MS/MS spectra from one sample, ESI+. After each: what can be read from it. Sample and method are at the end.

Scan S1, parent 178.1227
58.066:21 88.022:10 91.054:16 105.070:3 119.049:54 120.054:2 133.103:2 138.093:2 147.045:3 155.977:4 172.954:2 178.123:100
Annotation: Likely formula C11H15NO ([M+H]+, ion C11H16NO+). This scan alone may not settle the call. Estimated probability 0.77. It comes off at 179 s.
Peak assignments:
  58.066 C3H8N+ (C8H8O lost)
  91.054 C7H7+ (C4H9NO lost)
  105.070 C8H9+ (C3H7NO lost)
  119.049 C8H7O+ (C3H9N lost)
  178.123 C11H16NO+ (precursor)
Structure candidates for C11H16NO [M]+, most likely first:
  (3-formylphenyl)methyl-trimethylazanium, C[N+](C)(C)Cc1cccc(C=O)c1 (8%)
  trimethyl(phenacyl)azanium, C[N+](C)(C)CC(=O)c1ccccc1 (5%)
  (2-formylphenyl)methyl-trimethylazanium, C[N+](C)(C)Cc1ccccc1C=O (3%)
  none of these (84%)

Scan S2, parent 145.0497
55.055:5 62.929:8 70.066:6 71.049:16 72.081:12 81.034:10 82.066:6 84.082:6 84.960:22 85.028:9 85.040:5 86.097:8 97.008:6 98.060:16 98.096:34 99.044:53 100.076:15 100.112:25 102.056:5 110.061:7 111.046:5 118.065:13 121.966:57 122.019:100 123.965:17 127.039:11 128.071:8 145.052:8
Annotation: Ion formula C6H9O4+; adduct and structure open. Much of the strong signal is not assigned to this ion. It comes off at 181 s.

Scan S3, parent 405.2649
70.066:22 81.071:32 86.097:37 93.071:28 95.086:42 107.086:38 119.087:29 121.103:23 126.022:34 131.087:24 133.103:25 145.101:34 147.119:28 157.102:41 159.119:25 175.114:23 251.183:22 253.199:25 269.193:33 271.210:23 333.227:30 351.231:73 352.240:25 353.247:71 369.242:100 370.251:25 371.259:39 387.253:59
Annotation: Neutral losses: H2O to 387.253, 2 H2O to 369.242. Small ions: 157.102 C12H13+, 145.101 C11H13+, 107.086 C8H11+, 95.086 C7H11+, 93.071 C7H9+, 86.097 C5H12N+, 81.071 C6H9+, 70.066 C4H8N+. Possible markers: 86.097 (leucine or isoleucine immonium), 70.066 (proline immonium). It comes off at 192 s.

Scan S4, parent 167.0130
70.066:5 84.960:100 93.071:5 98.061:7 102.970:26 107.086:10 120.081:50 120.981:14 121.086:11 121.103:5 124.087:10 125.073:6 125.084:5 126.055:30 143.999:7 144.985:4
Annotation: Likely calcium adduct ion: CaC5H7N2O2+. This scan alone may not settle the call. Estimated probability 0.84. It comes off at 182 s.

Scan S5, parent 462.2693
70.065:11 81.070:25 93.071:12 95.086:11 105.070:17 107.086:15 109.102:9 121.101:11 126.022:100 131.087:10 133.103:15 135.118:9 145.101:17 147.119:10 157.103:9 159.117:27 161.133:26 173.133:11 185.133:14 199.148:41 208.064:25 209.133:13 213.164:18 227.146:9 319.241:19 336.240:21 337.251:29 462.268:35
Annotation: Best ion formula, uncertain: C26H40NO4S+. Estimated probability 0.64. It comes off at 193 s.
Peak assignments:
  70.065 C4H8N+
  81.070 C6H9+
  93.071 C7H9+
  95.086 C7H11+
  105.070 C8H9+
  107.086 C8H11+
  121.101 C9H13+
  126.022 C2H8NO3S+
  145.101 C11H13+
  159.117 C12H15+
  161.133 C12H17+
  173.133 C13H17+
  185.133 C14H17+
  199.148 C15H19+
  208.064 C7H14NO4S+
  209.133 C16H17+
  213.164 C16H21+
  227.146 C13H23OS+
  319.241 C24H31+ (C2H9NO4S lost)
  337.251 C24H33O+ (C2H7NO3S lost)
  462.268 C26H40NO4S+ (precursor)

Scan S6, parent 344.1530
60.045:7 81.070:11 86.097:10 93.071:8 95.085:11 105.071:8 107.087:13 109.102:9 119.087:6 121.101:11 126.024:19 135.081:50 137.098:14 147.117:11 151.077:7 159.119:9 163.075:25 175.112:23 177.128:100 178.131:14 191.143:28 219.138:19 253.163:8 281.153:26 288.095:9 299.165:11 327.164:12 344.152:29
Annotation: Best ion formula, uncertain: C16H26NO5S+. Estimated probability 0.79. It comes off at 191 s.
Peak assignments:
  60.045 C2H6NO+
  81.070 C6H9+
  86.097 C5H12N+
  93.071 C7H9+
  95.085 C7H11+
  121.101 C9H13+
  135.081 C9H11O+
  147.117 C11H15+ (C5H11NO5S lost)
  163.075 C10H11O2+ (C6H15NO3S lost)
  175.112 C12H15O+ (C4H11NO4S lost)
  177.128 C12H17O+ (C4H9NO4S lost)
  191.143 C13H19O+ (C3H7NO4S lost)
  219.138 C14H19O2+ (C2H7NO3S lost)
  253.163 C15H25OS+ (CHNO4 lost)
  344.152 C16H26NO5S+ (precursor)

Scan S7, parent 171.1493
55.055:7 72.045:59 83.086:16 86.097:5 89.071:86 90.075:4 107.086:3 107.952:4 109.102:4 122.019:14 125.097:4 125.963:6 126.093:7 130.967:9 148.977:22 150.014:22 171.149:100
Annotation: Tentatively 3-Cyclohexyl-1,1-dimethylurea, CN(C)C(=O)NC1CCCCC1 (C9H18N2O, [M+H]+). Estimated probability 0.62. It comes off at 183 s.
Peak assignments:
  55.055 C4H7+ (C5H12N2O lost)
  72.045 C3H6NO+ (C6H13N lost)
  83.086 C6H11+ (C3H8N2O lost)
  86.097 C5H12N+ (C4H7NO lost)
  89.071 C3H9N2O+ (C6H10 lost)
  109.102 C8H13+ (CH6N2O lost)
  171.149 C9H19N2O+ (precursor)
Structure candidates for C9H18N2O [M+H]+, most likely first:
  3-Cyclohexyl-1,1-dimethylurea, CN(C)C(=O)NC1CCCCC1 (62%)
  none of these (38%)

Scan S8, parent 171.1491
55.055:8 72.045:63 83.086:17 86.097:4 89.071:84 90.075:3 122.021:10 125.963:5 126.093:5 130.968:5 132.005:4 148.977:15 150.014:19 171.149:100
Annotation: Tentatively 3-Cyclohexyl-1,1-dimethylurea, CN(C)C(=O)NC1CCCCC1 (C9H18N2O, [M+H]+). Estimated probability 0.62. It comes off at 194 s.
Peak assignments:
  55.055 C4H7+ (C5H12N2O lost)
  72.045 C3H6NO+ (C6H13N lost)
  83.086 C6H11+ (C3H8N2O lost)
  86.097 C5H12N+ (C4H7NO lost)
  89.071 C3H9N2O+ (C6H10 lost)
  171.149 C9H19N2O+ (precursor)
Structure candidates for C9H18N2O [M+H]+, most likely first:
  3-Cyclohexyl-1,1-dimethylurea, CN(C)C(=O)NC1CCCCC1 (62%)
  none of these (38%)

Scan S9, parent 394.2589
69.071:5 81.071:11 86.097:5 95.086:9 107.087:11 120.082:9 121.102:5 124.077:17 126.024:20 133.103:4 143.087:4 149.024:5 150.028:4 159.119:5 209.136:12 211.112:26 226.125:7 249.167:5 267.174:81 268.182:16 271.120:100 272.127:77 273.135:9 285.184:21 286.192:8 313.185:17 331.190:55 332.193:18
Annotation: Likely formula C22H32O5 ([M+NH4]+, ion C22H36NO5+). Much of the strong signal is not assigned to this ion. It comes off at 199 s.

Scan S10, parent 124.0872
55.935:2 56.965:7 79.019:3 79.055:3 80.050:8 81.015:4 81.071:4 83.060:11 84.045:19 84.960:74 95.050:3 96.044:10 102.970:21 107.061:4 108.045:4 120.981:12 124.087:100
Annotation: Best ion formula, uncertain: C6H10N3+. It comes off at 190 s.

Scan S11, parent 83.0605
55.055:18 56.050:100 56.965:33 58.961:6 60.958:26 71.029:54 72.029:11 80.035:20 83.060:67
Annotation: Ion formula C4H7N2+; adduct and structure open. This scan alone may not settle the call. It comes off at 190 s.

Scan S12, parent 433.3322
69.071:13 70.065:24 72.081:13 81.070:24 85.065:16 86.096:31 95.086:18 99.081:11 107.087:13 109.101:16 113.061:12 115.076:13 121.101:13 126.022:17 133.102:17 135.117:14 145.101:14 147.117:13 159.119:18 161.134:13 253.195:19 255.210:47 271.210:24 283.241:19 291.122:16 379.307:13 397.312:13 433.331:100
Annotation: Neutral losses: 2 H2O to 397.312. Small ions: 147.117 C11H15+, 145.101 C11H13+, 135.117 C10H15+, 133.102 C10H13+, 121.101 C9H13+, 115.076 C6H11O2+, 109.101 C8H13+, 99.081 C6H11O+, 95.086 C7H11+, 86.096 C5H12N+, 81.070 C6H9+, 72.081 C4H10N+, 70.065 C4H8N+, 69.071 C5H9+. Possible markers: 86.096 (leucine or isoleucine immonium), 70.065 (proline immonium). It comes off at 180 s.

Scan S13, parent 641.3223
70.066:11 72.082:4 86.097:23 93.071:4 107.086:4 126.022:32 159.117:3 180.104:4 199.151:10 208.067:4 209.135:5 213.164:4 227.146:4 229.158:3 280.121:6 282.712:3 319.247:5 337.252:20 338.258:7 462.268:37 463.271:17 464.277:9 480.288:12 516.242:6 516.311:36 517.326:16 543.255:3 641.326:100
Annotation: Small ions: 159.117 C12H15+, 107.086 C8H11+, 93.071 C7H9+, 86.097 C5H12N+, 72.082 C4H10N+, 70.066 C4H8N+. Possible markers: 86.097 (leucine or isoleucine immonium), 70.066 (proline immonium). It comes off at 198 s.

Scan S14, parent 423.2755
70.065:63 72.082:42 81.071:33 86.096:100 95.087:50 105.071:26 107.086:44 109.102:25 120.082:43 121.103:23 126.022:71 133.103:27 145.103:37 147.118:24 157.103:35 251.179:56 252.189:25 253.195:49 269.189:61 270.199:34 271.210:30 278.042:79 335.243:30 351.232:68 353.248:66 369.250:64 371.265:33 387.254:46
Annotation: Neutral losses: 2 H2O to 387.254. Small ions: 147.118 C11H15+, 107.086 C8H11+, 95.087 C7H11+, 86.096 C5H12N+, 81.071 C6H9+, 72.082 C4H10N+, 70.065 C4H8N+. Possible markers: 86.096 (leucine or isoleucine immonium), 70.065 (proline immonium). It comes off at 181 s.

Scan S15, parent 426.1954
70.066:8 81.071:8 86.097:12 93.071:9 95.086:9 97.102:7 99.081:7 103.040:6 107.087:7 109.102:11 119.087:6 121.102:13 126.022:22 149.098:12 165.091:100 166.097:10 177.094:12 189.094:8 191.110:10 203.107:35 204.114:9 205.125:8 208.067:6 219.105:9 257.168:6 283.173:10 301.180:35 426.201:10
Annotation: Likely formula C21H31NO6S ([M+H]+, ion C21H32NO6S+). Estimated probability 0.80. It comes off at 194 s.
Peak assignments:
  70.066 C4H8N+
  81.071 C6H9+
  86.097 C5H12N+
  93.071 C7H9+
  95.086 C7H11+
  97.102 C7H13+
  99.081 C6H11O+
  103.040 C4H7O3+
  121.102 C9H13+
  126.022 C2H8NO3S+
  165.091 C10H13O2+
  177.094 C8H17O2S+
  189.094 C9H17O2S+
  191.110 C9H19O2S+
  203.107 C13H15O2+
  205.125 C10H21O2S+
  219.105 C10H19O3S+
  283.173 C16H27O2S+ (C5H5NO4 lost)
  301.180 C19H25O3+ (C2H7NO3S lost)

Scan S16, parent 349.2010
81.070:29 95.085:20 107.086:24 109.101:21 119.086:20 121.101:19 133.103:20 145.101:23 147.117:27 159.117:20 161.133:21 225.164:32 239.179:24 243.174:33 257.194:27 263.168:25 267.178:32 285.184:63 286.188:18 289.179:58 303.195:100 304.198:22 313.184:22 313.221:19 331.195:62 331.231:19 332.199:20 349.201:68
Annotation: Likely formula C20H28O5 ([M+H]+, ion C20H29O5+). Estimated probability 0.86. It comes off at 185 s.
Peak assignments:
  81.070 C6H9+
  95.085 C7H11+
  107.086 C8H11+
  109.101 C8H13+
  119.086 C9H11+
  121.101 C9H13+
  145.101 C11H13+
  147.117 C11H15+
  159.117 C12H15+ (C8H14O5 lost)
  161.133 C12H17+ (C8H12O5 lost)
  225.164 C17H21+ (C3H8O5 lost)
  239.179 C18H23+ (C2H6O5 lost)
  243.174 C17H23O+ (C3H6O4 lost)
  285.184 C19H25O2+ (CH2O2 + H2O lost)
  289.179 C18H25O3+ (C2H4O2 lost)
  303.195 C19H27O3+ (CH2O2 lost)
  349.201 C20H29O5+ (precursor)

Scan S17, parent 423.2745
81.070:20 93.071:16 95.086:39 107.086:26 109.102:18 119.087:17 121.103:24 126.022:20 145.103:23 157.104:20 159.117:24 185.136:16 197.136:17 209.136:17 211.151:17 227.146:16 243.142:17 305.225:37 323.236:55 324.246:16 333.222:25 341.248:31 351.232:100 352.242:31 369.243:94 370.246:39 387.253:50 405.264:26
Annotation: Neutral losses: H2O to 405.264, 2 H2O to 387.253, 3 H2O to 369.243. Small ions: 159.117 C12H15+, 107.086 C8H11+, 95.086 C7H11+, 81.070 C6H9+. It comes off at 197 s.

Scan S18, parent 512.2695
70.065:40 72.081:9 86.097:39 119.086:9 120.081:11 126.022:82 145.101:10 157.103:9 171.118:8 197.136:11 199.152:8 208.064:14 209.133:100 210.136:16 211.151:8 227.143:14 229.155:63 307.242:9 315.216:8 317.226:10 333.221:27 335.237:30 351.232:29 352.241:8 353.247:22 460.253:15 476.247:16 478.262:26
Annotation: Best ion formula, uncertain: C26H42NO7S+. Estimated probability 0.78. It comes off at 187 s.
Peak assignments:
  70.065 C4H8N+
  72.081 C4H10N+
  86.097 C5H12N+
  119.086 C9H11+
  120.081 C8H10N+
  126.022 C2H8NO3S+
  145.101 C11H13+
  171.118 C13H15+
  197.136 C12H21S+
  199.152 C12H23S+
  208.064 C7H14NO4S+
  209.133 C16H17+
  211.151 C13H23S+
  227.143 C16H19O+
  307.242 C23H31+
  317.226 C24H29+ (C2H13NO7S lost)
  333.221 C24H29O+ (C2H13NO6S lost)
  335.237 C24H31O+ (C2H11NO6S lost)
  351.232 C24H31O2+ (C2H11NO5S lost)
  353.247 C24H33O2+ (C2H9NO5S lost)
  476.247 C26H38NO5S+ (2 H2O lost)

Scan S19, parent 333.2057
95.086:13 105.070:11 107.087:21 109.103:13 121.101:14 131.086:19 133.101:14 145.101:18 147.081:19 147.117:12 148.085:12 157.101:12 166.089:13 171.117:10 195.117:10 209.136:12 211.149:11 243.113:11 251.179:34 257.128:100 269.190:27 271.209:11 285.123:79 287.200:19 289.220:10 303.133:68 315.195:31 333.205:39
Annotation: Likely formula C20H28O4 ([M+H]+, ion C20H29O4+). It comes off at 186 s.

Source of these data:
Organism or sample type: Mus musculus
MS platform: Q-Exactive
Preparation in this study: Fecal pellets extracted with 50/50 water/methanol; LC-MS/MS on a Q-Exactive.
Setting: In chamber
Extract: 50/50 water/methanol
Genotype: LDLR knockout
Time: collection 14
Medium: high-fat diet
Latitude and longitude as deposited: 32.84 N, 117.26 W
Cage: 1
Material: feces
Treatment: intermittent hypoxia (IHH)
Dose: 8 weeks
Study: Mouse Fecal Metabolites
